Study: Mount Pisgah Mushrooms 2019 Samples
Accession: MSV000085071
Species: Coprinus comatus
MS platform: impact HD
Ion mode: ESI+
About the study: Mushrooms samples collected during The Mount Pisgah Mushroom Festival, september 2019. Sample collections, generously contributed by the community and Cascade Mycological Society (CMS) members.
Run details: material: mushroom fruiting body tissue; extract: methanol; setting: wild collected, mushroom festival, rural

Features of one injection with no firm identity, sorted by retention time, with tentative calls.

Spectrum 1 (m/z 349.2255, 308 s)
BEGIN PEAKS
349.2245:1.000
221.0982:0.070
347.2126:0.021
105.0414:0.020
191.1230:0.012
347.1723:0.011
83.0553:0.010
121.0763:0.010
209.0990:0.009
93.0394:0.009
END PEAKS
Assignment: Small ions: 121.0763 C7H9N2+. No confident formula. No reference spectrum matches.

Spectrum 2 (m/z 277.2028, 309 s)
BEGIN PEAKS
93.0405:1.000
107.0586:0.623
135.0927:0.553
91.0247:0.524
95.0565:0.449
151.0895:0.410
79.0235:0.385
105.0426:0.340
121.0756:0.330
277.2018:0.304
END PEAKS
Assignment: Small ions: 121.0756 C7H9N2+. No confident formula. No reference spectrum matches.

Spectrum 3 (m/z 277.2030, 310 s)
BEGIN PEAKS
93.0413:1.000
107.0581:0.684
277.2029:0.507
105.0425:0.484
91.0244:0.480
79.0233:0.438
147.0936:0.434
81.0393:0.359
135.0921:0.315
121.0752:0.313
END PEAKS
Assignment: Small ions: 135.0921 C8H11N2+, 121.0752 C7H9N2+. No confident formula. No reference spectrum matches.

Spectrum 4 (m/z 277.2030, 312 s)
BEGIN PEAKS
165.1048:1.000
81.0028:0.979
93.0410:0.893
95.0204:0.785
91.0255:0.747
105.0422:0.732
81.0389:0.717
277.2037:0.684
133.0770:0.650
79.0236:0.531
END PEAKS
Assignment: No confident formula. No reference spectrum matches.

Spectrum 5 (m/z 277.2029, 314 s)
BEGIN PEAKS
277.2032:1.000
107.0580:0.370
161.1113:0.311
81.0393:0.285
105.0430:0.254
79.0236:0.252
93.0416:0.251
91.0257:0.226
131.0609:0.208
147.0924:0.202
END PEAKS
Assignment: No confident formula. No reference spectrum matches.

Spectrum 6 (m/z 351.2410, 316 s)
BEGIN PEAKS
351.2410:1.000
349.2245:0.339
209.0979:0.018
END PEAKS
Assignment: Tentative composition C21H32N2NaO+.

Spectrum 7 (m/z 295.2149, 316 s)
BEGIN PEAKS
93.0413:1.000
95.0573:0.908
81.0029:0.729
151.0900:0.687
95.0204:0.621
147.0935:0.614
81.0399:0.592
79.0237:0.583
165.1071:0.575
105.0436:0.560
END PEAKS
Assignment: No confident formula. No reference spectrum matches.

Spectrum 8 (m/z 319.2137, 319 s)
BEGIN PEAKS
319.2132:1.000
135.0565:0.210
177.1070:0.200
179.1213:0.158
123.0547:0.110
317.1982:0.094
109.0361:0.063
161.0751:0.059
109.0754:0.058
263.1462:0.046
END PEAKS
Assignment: Small ions: 109.0754 C6H9N2+. No confident formula. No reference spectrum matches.

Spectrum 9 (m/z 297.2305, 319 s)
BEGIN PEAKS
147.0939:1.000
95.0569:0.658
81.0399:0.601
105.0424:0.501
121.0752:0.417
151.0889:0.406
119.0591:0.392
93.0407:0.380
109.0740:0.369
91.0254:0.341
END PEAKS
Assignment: Small ions: 121.0752 C7H9N2+. No confident formula. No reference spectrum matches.

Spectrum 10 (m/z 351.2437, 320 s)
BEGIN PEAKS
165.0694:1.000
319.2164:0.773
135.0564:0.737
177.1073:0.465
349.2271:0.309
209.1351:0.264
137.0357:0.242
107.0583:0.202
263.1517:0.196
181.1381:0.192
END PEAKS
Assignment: Mass differences fit CH4O to 319.2164. Tentative composition C23H31N2O+. This scan alone may not settle the call.

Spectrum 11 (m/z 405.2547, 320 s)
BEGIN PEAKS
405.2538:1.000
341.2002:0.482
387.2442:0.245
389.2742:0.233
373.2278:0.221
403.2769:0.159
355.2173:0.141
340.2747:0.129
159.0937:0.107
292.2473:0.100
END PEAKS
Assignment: Mass differences fit H2O to 387.2442, CH4O to 373.2278. No confident formula. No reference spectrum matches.

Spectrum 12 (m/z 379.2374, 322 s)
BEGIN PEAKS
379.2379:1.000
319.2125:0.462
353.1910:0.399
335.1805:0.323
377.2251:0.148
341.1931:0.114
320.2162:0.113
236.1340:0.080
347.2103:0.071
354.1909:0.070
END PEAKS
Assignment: Mass differences fit CH4O to 347.2103. Tentative composition C22H32N2NaO2+. Another ion of the same compound would help confirm this.

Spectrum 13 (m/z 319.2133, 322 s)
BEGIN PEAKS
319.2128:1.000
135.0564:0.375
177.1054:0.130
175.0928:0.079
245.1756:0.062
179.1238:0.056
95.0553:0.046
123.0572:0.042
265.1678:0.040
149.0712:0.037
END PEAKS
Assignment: No confident formula. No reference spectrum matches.

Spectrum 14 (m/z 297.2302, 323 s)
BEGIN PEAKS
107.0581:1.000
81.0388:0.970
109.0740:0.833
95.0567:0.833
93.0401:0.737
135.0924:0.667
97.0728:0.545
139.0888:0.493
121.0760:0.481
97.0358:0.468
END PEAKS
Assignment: Small ions: 121.0760 C7H9N2+. No confident formula. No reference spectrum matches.

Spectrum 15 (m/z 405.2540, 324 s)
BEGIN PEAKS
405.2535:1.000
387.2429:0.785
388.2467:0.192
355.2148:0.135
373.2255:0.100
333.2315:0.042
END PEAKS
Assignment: Mass differences fit H2O to 387.2429, CH4O to 373.2255. Peaks explained: 387.2429 C26H31N2O+, 373.2255 C25H29N2O+, 333.2315 C23H29N2+. Tentative composition C26H33N2O2+.

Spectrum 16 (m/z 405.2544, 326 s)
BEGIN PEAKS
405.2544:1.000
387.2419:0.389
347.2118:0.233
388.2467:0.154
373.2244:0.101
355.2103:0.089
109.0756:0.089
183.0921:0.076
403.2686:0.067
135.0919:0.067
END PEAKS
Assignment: Mass differences fit H2O to 387.2419. Small ions: 135.0919 C8H11N2+, 109.0756 C6H9N2+. No confident formula. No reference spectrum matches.

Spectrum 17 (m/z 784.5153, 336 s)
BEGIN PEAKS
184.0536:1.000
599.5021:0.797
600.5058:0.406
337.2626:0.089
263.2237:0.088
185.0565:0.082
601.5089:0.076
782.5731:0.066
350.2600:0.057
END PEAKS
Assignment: Tentative composition C40H76NNaO10P+. Another ion of the same compound would help confirm this.

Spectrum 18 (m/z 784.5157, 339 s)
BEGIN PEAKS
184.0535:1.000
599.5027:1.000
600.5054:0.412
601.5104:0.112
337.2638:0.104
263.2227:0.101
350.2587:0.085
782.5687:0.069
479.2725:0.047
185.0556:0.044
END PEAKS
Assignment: Tentative composition C40H76NNaO10P+. Another ion of the same compound would help confirm this.

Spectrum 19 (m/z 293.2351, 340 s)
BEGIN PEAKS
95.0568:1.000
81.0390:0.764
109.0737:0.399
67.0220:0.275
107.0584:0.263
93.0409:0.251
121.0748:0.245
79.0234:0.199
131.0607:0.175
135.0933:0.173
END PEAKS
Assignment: No confident formula. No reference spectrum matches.

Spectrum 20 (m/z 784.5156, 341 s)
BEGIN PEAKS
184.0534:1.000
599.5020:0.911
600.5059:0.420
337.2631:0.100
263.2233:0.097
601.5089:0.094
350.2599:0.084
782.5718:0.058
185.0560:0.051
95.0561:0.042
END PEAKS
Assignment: Tentative composition C40H76NNaO10P+. Another ion of the same compound would help confirm this.

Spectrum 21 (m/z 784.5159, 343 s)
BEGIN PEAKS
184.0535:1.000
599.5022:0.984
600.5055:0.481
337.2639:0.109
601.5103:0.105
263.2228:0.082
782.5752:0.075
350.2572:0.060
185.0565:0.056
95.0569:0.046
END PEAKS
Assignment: Tentative composition C40H76NNaO10P+. Another ion of the same compound would help confirm this.

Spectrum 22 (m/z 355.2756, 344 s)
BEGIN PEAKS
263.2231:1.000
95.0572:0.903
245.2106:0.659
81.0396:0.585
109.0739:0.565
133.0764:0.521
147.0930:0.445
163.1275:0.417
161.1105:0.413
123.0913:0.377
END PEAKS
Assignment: Small ions: 133.0764 C8H9N2+, 123.0913 C7H11N2+. No confident formula. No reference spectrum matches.

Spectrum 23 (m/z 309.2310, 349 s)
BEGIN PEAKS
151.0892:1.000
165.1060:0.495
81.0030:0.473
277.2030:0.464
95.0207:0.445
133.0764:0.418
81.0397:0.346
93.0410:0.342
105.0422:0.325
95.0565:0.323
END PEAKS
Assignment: Mass differences fit CH4O to 277.2030. Small ions: 133.0764 C8H9N2+. No confident formula. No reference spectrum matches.

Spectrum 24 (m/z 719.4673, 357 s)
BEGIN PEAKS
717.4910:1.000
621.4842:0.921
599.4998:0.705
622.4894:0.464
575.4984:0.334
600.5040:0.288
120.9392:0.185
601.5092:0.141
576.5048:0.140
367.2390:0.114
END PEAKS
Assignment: Main product ions: 621.4842 C39H66NaO4+, 599.4998 C37H68NaO4+. Tentative composition C39H69NaO8P+.

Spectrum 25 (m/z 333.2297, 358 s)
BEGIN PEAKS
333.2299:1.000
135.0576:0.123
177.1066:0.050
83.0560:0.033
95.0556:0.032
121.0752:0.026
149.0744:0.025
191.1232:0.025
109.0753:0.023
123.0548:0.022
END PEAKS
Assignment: Small ions: 121.0752 C7H9N2+, 109.0753 C6H9N2+. No confident formula. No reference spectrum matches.

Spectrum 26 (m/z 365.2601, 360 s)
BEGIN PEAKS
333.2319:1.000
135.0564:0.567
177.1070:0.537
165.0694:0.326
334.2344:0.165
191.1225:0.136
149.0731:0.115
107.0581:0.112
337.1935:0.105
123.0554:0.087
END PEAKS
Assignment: Mass differences fit CH4O to 333.2319. Small ions: 123.0554 C6H7N2O+. No confident formula. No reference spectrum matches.

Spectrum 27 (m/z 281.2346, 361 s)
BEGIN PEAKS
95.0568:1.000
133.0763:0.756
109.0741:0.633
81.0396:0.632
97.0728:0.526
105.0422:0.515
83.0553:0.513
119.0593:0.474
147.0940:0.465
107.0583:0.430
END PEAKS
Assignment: No confident formula. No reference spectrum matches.

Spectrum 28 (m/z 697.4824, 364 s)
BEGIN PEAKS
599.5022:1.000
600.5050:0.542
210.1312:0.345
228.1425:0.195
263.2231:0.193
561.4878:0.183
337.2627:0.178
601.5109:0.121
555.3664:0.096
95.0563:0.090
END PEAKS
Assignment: Mass differences fit H3PO4 to 599.5022. The ion is C39H70O8P+. This scan alone may not settle the call.

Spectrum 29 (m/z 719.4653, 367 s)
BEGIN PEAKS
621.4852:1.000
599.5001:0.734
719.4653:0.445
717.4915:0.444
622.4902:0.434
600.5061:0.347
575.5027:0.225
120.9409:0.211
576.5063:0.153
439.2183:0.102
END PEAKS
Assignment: Mass differences fit H3PO4 to 621.4852. Fragment formulas: 621.4852 C39H66NaO4+, 599.5001 C37H68NaO4+. Tentative composition C39H69NaO8P+.

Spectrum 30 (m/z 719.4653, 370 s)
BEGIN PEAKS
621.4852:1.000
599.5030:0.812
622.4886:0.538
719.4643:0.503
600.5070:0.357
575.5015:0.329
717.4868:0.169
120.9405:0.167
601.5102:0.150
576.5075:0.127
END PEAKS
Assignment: Mass differences fit H3PO4 to 621.4852. Tentative composition C39H69NaO8P+.

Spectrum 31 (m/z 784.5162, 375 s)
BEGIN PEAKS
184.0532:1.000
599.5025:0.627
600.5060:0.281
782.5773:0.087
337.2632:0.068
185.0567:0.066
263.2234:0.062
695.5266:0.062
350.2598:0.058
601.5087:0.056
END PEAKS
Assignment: Likely the lipid PS 34:1 (C40H76NO10P, [M+Na]+). Another ion of the same compound would help confirm this.

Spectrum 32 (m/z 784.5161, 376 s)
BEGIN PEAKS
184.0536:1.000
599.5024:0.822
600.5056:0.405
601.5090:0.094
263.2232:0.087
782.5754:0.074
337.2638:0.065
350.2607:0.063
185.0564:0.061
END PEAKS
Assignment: Tentative composition C40H76NNaO10P+. Another ion of the same compound would help confirm this.

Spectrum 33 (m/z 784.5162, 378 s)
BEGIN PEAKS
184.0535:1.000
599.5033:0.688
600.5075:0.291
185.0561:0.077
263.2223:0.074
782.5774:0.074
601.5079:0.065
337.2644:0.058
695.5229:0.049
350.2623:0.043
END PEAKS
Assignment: Tentative composition C40H76NNaO10P+. Another ion of the same compound would help confirm this.

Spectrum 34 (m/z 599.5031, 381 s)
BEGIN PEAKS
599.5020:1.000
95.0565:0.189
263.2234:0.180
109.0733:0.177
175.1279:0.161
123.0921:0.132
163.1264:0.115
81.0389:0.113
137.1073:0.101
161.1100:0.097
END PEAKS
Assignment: Small ions: 137.1073 C8H13N2+, 123.0921 C7H11N2+. No confident formula. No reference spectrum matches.
